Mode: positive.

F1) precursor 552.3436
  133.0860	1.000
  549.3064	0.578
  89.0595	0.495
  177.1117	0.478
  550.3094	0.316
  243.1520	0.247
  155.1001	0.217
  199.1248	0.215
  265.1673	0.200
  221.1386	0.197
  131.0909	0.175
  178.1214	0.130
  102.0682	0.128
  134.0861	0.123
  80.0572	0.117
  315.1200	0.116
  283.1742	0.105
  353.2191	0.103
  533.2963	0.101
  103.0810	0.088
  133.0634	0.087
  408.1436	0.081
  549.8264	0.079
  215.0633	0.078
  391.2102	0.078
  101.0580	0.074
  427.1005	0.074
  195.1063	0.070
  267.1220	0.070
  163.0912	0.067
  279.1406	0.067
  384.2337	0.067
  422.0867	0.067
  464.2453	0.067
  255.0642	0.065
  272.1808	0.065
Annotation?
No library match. No formula scored well. Low-mass fragments fit 89.0595 C4H9O2+. Often a marker: 89.0595 (polyethylene glycol unit); isomers are possible. Eluted at 3.6 min.

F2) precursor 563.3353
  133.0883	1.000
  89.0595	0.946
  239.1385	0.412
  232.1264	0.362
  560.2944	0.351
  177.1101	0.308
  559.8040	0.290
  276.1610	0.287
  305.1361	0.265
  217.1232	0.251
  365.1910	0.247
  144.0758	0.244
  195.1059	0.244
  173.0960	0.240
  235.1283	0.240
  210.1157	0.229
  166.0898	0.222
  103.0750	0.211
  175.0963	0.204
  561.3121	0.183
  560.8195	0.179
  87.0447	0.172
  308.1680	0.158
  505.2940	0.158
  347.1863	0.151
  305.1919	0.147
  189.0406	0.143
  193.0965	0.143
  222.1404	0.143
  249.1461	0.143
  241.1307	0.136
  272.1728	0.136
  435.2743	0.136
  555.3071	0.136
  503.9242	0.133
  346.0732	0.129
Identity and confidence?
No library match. No formula scored well. Low-mass fragments fit 89.0595 C4H9O2+, 87.0447 C4H7O2+. Often a marker: 89.0595 (polyethylene glycol unit); isomers are possible. Eluted at 3.6 min.

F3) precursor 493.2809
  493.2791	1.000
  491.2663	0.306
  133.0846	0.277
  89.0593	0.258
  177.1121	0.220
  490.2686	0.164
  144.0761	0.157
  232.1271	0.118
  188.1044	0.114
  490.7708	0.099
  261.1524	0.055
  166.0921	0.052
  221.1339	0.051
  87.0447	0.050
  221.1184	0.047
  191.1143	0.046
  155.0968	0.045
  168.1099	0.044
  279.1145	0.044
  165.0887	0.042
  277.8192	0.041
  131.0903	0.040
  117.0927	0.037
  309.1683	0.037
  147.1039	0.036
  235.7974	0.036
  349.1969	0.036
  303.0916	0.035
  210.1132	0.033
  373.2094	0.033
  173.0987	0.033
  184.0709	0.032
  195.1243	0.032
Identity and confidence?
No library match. No formula scored well. Low-mass fragments fit 144.0761 C5H10N3O2+, 89.0593 C4H9O2+, 87.0447 C4H7O2+. Often a marker: 89.0593 (polyethylene glycol unit); isomers are possible. Eluted at 3.6 min.

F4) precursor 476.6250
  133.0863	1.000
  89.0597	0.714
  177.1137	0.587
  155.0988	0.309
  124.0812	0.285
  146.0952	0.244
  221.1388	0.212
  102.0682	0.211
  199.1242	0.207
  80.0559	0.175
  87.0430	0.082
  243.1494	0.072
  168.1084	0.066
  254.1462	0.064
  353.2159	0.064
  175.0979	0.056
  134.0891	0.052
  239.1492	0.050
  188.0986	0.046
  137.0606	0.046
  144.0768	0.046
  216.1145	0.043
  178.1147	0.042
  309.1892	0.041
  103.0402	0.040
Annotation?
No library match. No formula scored well. Low-mass fragments fit 89.0597 C4H9O2+. Often a marker: 89.0597 (polyethylene glycol unit); isomers are possible. Eluted at 3.6 min.

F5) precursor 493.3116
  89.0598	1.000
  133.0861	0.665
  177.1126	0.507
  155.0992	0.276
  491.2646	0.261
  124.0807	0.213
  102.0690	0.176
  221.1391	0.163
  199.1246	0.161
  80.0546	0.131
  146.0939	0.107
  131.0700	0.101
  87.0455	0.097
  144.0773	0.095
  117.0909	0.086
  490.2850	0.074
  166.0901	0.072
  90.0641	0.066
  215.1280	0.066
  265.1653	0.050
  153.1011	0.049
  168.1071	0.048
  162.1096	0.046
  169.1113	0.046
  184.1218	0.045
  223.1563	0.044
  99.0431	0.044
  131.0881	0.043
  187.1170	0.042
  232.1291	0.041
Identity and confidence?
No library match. No formula scored well. Low-mass fragments fit 89.0598 C4H9O2+. Often a marker: 89.0598 (polyethylene glycol unit); isomers are possible. Eluted at 3.6 min.

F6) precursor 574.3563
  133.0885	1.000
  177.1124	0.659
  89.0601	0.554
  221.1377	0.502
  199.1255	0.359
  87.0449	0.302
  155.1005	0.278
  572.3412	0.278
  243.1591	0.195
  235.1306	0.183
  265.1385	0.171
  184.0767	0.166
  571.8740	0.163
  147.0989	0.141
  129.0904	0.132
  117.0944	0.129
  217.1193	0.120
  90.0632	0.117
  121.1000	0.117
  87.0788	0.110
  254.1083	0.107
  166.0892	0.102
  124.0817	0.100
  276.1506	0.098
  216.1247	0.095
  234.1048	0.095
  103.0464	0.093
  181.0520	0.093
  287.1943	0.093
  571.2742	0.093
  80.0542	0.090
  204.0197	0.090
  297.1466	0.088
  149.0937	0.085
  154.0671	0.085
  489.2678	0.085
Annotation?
Tentative composition C29H52NO10+. A better scan would help confirm this. Confidence 0.81. Eluted at 3.6 min.
Peaks:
87.0449: C4H7O2+
89.0601: C4H9O2+
129.0904: C7H13O2+
184.0767: C12H10NO+
221.1377: C10H21O5+
243.1591: C13H23O4+
254.1083: C20H14+•
489.2678: C24H41O10+ loss of C5H11N

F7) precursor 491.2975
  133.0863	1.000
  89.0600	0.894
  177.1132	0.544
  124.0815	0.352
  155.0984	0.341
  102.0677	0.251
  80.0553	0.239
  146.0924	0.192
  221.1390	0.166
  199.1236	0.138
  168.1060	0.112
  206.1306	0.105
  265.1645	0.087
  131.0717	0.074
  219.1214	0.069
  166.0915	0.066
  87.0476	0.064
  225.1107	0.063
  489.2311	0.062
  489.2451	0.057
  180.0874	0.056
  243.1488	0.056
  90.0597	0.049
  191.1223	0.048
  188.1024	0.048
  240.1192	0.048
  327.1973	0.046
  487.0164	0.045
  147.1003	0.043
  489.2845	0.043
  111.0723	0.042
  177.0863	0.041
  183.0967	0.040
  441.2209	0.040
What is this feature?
Tentative composition C28H43O7+. A better scan would help confirm this. Confidence 0.85. Eluted at 3.6 min.
Peaks:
206.1306: C13H18O2+•
265.1645: C12H25O6+

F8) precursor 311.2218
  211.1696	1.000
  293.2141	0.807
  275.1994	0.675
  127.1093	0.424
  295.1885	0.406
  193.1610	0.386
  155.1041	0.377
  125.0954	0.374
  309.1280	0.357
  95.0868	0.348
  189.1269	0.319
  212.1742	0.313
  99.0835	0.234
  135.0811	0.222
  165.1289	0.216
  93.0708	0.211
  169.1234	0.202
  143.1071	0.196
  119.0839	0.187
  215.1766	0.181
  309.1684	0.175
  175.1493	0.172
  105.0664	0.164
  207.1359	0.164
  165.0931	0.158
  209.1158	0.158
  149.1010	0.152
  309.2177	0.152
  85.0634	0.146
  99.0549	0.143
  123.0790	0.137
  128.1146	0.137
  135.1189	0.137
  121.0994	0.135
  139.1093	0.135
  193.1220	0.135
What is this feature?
The ion is C18H31O4+. A better scan would help confirm this. Eluted at 3.6 min.

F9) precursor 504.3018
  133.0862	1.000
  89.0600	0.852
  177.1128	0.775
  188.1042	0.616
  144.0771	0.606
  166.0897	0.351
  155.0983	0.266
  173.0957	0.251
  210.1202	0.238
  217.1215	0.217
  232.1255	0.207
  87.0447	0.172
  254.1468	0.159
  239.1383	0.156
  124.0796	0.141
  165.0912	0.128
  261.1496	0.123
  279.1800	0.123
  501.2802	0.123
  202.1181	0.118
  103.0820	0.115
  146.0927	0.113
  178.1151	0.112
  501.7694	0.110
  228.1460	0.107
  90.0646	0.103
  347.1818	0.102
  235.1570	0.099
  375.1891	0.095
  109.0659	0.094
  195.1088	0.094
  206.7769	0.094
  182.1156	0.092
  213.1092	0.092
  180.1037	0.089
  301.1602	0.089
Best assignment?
Tentative composition C21H46NO12+. A better scan would help confirm this. Confidence 0.89. Eluted at 3.6 min.
Peaks:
87.0447: C4H7O2+
89.0600: C4H9O2+
109.0659: C7H9O+
165.0912: C10H13O2+
173.0957: C12H13O+
217.1215: C14H17O2+
232.1255: C18H16+•
261.1496: C16H21O3+
279.1800: C13H27O6+

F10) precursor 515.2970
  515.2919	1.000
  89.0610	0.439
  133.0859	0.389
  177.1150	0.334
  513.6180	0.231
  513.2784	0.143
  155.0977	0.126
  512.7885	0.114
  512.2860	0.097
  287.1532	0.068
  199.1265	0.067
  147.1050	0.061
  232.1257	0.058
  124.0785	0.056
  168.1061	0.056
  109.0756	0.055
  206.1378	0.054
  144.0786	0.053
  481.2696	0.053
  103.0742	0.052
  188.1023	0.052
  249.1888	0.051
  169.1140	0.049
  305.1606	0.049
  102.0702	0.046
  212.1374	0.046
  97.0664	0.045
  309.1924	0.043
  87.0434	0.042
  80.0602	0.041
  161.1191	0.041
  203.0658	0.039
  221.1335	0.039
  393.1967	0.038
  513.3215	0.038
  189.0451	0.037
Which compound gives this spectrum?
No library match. No formula scored well. Low-mass fragments fit 109.0756 C6H9N2+, 87.0434 C4H7O2+. Eluted at 3.6 min.

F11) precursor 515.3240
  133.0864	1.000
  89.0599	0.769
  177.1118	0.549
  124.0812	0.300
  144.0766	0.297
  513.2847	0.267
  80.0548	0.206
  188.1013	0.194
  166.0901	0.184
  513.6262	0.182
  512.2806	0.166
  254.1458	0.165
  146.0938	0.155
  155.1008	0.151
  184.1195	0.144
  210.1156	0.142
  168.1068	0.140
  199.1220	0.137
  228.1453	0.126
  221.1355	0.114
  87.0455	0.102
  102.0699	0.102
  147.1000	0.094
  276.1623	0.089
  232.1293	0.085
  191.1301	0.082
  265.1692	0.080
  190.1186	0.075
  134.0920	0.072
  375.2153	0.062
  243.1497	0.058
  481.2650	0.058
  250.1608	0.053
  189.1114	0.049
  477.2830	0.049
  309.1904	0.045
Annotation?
Tentative composition C23H48NO11+. The selected precursor is its M+1 isotope peak. Eluted at 3.7 min.

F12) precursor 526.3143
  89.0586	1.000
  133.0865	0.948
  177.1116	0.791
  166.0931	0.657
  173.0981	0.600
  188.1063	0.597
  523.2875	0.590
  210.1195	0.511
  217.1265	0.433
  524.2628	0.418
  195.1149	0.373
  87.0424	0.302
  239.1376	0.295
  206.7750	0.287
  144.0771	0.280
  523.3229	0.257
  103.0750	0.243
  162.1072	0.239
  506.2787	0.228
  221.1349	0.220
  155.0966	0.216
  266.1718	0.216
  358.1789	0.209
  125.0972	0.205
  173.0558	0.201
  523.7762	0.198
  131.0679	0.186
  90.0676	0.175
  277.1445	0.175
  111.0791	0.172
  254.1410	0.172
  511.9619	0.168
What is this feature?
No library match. No formula scored well. Low-mass fragments fit 173.0558 C6H9N2O4+. Eluted at 3.7 min.

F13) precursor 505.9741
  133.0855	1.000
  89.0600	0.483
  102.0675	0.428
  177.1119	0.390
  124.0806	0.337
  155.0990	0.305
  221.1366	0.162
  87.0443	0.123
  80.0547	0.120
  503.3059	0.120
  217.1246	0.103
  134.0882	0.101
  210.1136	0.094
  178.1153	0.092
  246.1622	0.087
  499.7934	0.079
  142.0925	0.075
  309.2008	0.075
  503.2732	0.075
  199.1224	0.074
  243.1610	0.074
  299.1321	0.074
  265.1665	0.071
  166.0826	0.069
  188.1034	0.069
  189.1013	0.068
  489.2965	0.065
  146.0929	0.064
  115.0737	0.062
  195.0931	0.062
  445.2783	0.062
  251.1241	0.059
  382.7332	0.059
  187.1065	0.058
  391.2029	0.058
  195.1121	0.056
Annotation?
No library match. No formula scored well. Low-mass fragments fit 89.0600 C4H9O2+, 87.0443 C4H7O2+. Often a marker: 89.0600 (polyethylene glycol unit); isomers are possible. Eluted at 3.7 min.

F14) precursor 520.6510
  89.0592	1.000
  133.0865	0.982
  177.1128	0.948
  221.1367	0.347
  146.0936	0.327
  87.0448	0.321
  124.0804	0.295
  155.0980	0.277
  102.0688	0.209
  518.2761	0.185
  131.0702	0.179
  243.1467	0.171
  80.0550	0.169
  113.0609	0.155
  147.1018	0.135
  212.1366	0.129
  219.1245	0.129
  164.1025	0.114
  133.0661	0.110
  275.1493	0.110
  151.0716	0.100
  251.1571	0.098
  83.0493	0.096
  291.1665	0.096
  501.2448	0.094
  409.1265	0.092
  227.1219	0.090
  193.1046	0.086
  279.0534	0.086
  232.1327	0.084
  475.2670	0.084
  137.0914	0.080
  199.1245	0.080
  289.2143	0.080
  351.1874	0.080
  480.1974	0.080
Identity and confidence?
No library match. No formula scored well. Low-mass fragments fit 147.1018 C7H15O3+, 131.0702 C6H11O3+, 89.0592 C4H9O2+, 87.0448 C4H7O2+, 83.0493 C5H7O+. Often a marker: 89.0592 (polyethylene glycol unit); isomers are possible. Eluted at 3.7 min.

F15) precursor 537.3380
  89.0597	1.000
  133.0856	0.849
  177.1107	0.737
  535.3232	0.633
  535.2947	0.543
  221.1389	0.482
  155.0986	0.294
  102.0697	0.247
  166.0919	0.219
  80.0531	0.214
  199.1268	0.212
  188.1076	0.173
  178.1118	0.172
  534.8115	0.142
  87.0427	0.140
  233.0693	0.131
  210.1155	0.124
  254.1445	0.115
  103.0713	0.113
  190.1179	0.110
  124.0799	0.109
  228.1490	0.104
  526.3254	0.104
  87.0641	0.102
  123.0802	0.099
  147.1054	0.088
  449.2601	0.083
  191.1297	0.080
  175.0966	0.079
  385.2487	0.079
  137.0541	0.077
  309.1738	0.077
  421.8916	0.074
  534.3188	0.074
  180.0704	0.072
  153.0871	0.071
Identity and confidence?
Tentative composition C27H54O6PS+. A better scan would help confirm this. Eluted at 3.7 min.

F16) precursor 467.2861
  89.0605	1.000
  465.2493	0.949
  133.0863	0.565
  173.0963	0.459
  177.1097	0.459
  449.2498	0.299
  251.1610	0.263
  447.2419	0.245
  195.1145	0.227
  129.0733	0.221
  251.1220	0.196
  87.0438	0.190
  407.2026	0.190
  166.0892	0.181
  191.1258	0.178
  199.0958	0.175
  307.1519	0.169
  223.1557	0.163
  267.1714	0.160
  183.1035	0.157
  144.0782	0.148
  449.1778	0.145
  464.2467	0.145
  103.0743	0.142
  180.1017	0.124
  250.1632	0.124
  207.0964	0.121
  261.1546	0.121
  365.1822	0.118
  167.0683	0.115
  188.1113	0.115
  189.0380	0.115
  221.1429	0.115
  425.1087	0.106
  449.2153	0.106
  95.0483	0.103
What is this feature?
Tentative composition C22H43O10+. A better scan would help confirm this. Much of the strong signal is not assigned to this ion. Eluted at 3.7 min.
